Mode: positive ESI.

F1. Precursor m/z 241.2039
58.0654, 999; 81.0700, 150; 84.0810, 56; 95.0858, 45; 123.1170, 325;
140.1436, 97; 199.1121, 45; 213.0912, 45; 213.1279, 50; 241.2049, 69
Small ions: 140.1436 C9H18N+, 84.0810 C5H10N+, 58.0654 C3H8N+. Formula: undetermined. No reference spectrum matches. tR 844 s.

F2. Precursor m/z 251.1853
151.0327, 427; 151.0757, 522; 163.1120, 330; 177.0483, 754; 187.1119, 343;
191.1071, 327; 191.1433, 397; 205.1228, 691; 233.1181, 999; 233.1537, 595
Composition C12H27O5+; not identified further. A better scan would help confirm this. tR 849 s.

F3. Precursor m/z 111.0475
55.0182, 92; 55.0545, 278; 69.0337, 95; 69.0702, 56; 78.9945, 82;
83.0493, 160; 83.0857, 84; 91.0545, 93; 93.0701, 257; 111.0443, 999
Formula: undetermined. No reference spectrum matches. tR 845 s.

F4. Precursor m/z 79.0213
61.0109, 223 (C2H5S+ loss of H2O); 62.0187, 55; 62.9901, 24; 63.9979, 655; 79.0213, 999 (precursor)
[M+H]+ of C2H6OS: Dimethyl sulfoxide, C[S+](C)[O-]. (p = 0.90). tR 833 s.
Ranked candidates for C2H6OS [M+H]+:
- Dimethyl sulfoxide, C[S+](C)[O-] 0.90
- other 0.10

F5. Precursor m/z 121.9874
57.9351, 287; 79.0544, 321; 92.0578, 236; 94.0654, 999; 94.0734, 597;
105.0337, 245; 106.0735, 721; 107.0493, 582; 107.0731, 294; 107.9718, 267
Formula: undetermined. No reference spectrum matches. tR 825 s.

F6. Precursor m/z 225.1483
133.1015, 234 (C10H13+ loss of C3H8O3); 155.0811, 462; 165.0914, 276 (C10H13O2+ loss of C3H8O); 179.1070, 302 (C11H15O2+ loss of C2H6O); 197.0965, 302;
197.1286, 999; 207.0447, 896; 207.1024, 252; 207.1384, 535 (C13H19O2+ loss of H2O); 225.1488, 425 (precursor)
Likely formula C13H20O3 ([M+H]+, ion C13H21O3+). (p = 0.89). tR 846 s.

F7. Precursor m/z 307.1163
59.0494, 77 (C3H7O+); 117.0548, 70 (C5H9O3+); 229.1226, 54; 243.1386, 76; 247.1329, 54;
261.1015, 137; 261.1484, 69; 271.1325, 55; 289.1425, 108; 307.1143, 999 (precursor)
Ion formula probably C14H20NaO6+. Another ion of the same compound would help confirm this. (p = 0.66). tR 834 s.

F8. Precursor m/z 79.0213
61.0109, 215 (C2H5S+ loss of H2O); 62.0187, 52; 62.9901, 21; 63.9979, 624; 79.0213, 999 (precursor)
[M+H]+ of C2H6OS: Dimethyl sulfoxide, C[S+](C)[O-]. (p = 0.90). tR 844 s.
Ranked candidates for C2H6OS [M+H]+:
- Dimethyl sulfoxide, C[S+](C)[O-] 0.90
- other 0.10

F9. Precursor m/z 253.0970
180.0810, 948 (C13H10N+ loss of C2H3NO2); 182.0967, 129 (C13H12N+ loss of C2HNO2); 208.0760, 117 (C14H10NO+ loss of CH3NO); 210.0916, 999 (C14H12NO+ loss of HNCO); 236.0707, 49 (C15H10NO2+ loss of NH3);
253.0975, 62 (precursor)
Tentatively Oxcarbazepine, NC(=O)N1c2ccccc2CC(=O)c2ccccc21 (C15H12N2O2, [M+H]+). Likely class: Benzazepines. (p = 0.61). tR 836 s.
Ranked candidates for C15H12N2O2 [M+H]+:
- Oxcarbazepine, NC(=O)N1c2ccccc2CC(=O)c2ccccc21 0.61
- Carbamazepine-10,11-epoxide, NC(=O)N1c2ccccc2C2OC2c2ccccc21 0.19
- other 0.20

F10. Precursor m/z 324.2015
59.0494, 544 (C3H7O+); 69.0450, 80; 115.0756, 107 (C6H11O2+); 117.0548, 999 (C5H9O3+); 126.0915, 137;
207.0889, 184; 235.0984, 76; 261.1492, 78; 306.1696, 73; 324.1990, 308 (precursor)
Ion formula probably C14H30NO7+. This spectrum alone may not be enough to confirm it. (p = 0.68). tR 837 s.

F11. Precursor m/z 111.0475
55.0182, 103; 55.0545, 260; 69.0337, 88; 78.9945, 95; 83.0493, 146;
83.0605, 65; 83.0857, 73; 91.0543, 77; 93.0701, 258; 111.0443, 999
Formula: undetermined. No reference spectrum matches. tR 824 s.

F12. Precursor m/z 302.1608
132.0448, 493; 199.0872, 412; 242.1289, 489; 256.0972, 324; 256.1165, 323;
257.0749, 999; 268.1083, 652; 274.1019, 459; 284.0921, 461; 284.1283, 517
Formula: undetermined. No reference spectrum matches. tR 835 s.

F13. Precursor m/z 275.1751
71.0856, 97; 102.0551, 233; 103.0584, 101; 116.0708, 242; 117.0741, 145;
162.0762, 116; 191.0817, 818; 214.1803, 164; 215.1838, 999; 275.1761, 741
Small ions: 116.0708 C5H10NO2+, 102.0551 C4H8NO2+, 71.0856 C5H11+. Formula: undetermined. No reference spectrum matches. tR 835 s.

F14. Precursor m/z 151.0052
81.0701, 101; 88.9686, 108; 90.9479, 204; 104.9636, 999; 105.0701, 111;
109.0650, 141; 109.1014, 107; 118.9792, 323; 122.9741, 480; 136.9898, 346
Reads as inorganic or metal-containing ion. (p = 0.80). tR 832 s.

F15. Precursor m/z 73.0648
53.0026, 26; 53.0389, 44; 55.0546, 999 (C4H7+ loss of H2O); 58.0417, 34; 73.0650, 607 (precursor)
Likely formula C4H8O ([M+H]+, ion C4H9O+). Likely class: Organooxygen compounds. (p = 0.95). tR 828 s.
Ranked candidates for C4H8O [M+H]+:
- Butanone, CCC(C)=O 0.47
- 2-methylpropanal, CC(C)C=O 0.11
- other 0.42

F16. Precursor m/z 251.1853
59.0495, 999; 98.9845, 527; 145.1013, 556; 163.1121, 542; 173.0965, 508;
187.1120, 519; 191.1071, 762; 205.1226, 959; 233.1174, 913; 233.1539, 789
Ion formula probably C12H27O5+. tR 827 s.

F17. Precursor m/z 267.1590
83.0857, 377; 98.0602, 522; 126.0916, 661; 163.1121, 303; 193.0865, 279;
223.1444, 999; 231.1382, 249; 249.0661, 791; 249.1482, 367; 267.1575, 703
Ion formula probably C15H23O4+. tR 828 s.

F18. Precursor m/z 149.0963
91.0544, 89 (C7H7+ loss of C3H6O); 93.0701, 235 (C7H9+ loss of C3H4O); 105.0700, 71 (C8H9+ loss of C2H4O); 107.0857, 159 (C8H11+ loss of C2H2O); 121.0286, 256;
121.0650, 162 (C8H9O+ loss of C2H4); 121.1014, 181 (C9H13+ loss of CO); 131.0495, 66; 131.0857, 125 (C10H11+ loss of H2O); 149.0963, 999 (precursor)
Composition C10H13O+; not identified further. (p = 1.00). tR 847 s.

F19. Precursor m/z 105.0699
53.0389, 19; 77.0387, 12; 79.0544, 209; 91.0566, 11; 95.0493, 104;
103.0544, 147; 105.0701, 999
Composition C8H9+; not identified further. tR 831 s.

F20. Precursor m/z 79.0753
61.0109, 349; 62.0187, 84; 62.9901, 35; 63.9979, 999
Ion formula probably C3H11O2+. Another ion of the same compound would help confirm this. tR 845 s.

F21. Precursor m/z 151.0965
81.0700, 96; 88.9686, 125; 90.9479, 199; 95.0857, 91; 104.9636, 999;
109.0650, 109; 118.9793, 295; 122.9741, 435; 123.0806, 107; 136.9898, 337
Likely formula C6H14O4 ([M+H]+, ion C6H15O4+). Much of the strong signal is not assigned to this ion. tR 830 s.

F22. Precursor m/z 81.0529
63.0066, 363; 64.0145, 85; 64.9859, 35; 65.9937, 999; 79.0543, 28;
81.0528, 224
Ion formula probably C5H6N+. What was isolated is the M+1 isotope of that ion. tR 823 s.

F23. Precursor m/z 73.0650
53.0389, 33; 55.0545, 999 (C4H7+ loss of H2O); 58.0416, 44; 73.0649, 521 (precursor)
Likely formula C4H8O ([M+H]+, ion C4H9O+). Likely class: Organooxygen compounds. (p = 0.95). tR 844 s.
Ranked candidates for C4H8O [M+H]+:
- Butanone, CCC(C)=O 0.47
- 2-methylpropanal, CC(C)C=O 0.11
- other 0.42

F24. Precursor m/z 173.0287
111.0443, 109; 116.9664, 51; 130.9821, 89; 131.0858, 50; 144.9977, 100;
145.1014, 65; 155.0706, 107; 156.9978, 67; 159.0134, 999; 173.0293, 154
Mass differences fit C2H4 to 144.9977. Small ions: 111.0443 C6H7O2+. Formula: undetermined. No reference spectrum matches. tR 840 s.

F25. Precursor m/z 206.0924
73.0285, 11 (C3H5O2+); 106.0653, 27 (C7H8N+); 118.0652, 16 (C8H8N+ loss of C2H4N2O2); 134.0715, 170 (C7H8N3+ loss of C3H4O2); 136.0760, 26;
146.1048, 11; 160.0762, 19; 178.1228, 18; 188.1073, 15; 206.0926, 999 (precursor)
Likely formula C10H11N3O2 ([M+H]+, ion C10H12N3O2+). (p = 0.85). tR 833 s.

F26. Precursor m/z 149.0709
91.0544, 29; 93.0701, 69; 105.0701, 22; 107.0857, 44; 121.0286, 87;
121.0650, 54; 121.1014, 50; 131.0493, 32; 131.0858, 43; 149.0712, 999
Composition C8H9N2O+; not identified further. tR 832 s.

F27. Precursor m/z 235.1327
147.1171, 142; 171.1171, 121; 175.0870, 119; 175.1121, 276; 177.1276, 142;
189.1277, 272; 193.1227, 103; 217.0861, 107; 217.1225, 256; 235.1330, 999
Mass differences fit H2O to 217.1225, CH2O2 to 189.1277, C2H4O2 to 175.1121, CH2O2 + H2O to 171.1171. Small ions: 171.1171 C13H15+, 147.1171 C11H15+. Formula: undetermined. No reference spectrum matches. tR 843 s.

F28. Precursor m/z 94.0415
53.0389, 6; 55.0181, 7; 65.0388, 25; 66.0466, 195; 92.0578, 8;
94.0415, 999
Mass differences fit CO to 66.0466. Small ions: 65.0388 C5H5+. Formula: undetermined. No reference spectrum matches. tR 842 s.

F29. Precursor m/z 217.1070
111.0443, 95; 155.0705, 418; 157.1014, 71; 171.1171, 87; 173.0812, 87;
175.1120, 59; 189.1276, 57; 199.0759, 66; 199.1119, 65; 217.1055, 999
Small ions: 173.0812 C8H13O4+, 155.0705 C8H11O3+, 111.0443 C6H7O2+. Formula candidates: C10H17O5+ (score 0.50, explains 36%). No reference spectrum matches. tR 836 s.

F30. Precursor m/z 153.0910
93.0701, 264 (C7H9+ loss of C2H4O2); 104.9483, 341; 106.9640, 513; 107.0857, 382 (C8H11+ loss of CH2O2); 111.0442, 258 (C6H7O2+ loss of C3H6);
111.0807, 304 (C7H11O+ loss of C2H2O); 125.0964, 178 (C8H13O+ loss of CO); 135.0806, 355 (C9H11O+ loss of H2O); 136.0634, 519; 153.0914, 999 (precursor)
Composition C9H13O2+; not identified further. (p = 0.96). tR 829 s.

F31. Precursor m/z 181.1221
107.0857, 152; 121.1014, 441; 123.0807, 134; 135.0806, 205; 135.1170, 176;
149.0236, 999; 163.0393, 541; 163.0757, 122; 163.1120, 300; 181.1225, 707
Composition C11H17O2+; not identified further. tR 840 s.

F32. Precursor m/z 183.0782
98.9844, 999 (H4O4P+ loss of C6H12); 123.0807, 54; 127.0157, 639 (C2H8O4P+ loss of C4H8); 137.0964, 47; 151.0089, 44;
155.0470, 232 (C4H12O4P+ loss of C2H4); 155.0858, 36; 165.0753, 34; 165.0912, 52; 183.0807, 136
Tentatively Triethyl phosphate, CCOP(=O)(OCC)OCC or a related isomer (C6H15O4P, [M+H]+). A better scan would help confirm this. (p = 0.69). tR 850 s.
Ranked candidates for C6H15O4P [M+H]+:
- Triethyl phosphate, CCOP(=O)(OCC)OCC 0.45
- other 0.55

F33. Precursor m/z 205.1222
145.1015, 215 (C11H13+ loss of C2H4O2); 159.0808, 104 (C11H11O+ loss of C2H6O); 159.1171, 232 (C12H15+ loss of CH2O2); 163.1120, 152 (C11H15O+ loss of C2H2O); 173.0603, 93;
177.1278, 101 (C12H17O+ loss of CO); 187.0758, 385; 187.1121, 183 (C13H15O+ loss of H2O); 191.0707, 207; 205.1227, 999 (precursor)
Likely formula C13H18O3 ([M+H-H2O]+, ion C13H17O2+). A better scan would help confirm this. (p = 0.82). tR 840 s.

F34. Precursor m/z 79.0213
61.0109, 221 (C2H5S+ loss of H2O); 62.0187, 55; 62.9901, 24; 63.9979, 637; 79.0213, 999 (precursor)
[M+H]+ of C2H6OS: Dimethyl sulfoxide, C[S+](C)[O-]. (p = 0.90). tR 822 s.
Ranked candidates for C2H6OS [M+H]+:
- Dimethyl sulfoxide, C[S+](C)[O-] 0.90
- other 0.10

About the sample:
MS platform: Q Exactive HF
Study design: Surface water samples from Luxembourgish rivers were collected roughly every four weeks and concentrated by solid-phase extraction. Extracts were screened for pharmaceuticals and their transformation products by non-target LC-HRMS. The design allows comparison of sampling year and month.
Setting: river, Luxembourg monitoring
Extract: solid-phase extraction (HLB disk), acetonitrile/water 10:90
Material: river surface water
Method: LC-HRMS Q Exactive HF, positive mode
Project: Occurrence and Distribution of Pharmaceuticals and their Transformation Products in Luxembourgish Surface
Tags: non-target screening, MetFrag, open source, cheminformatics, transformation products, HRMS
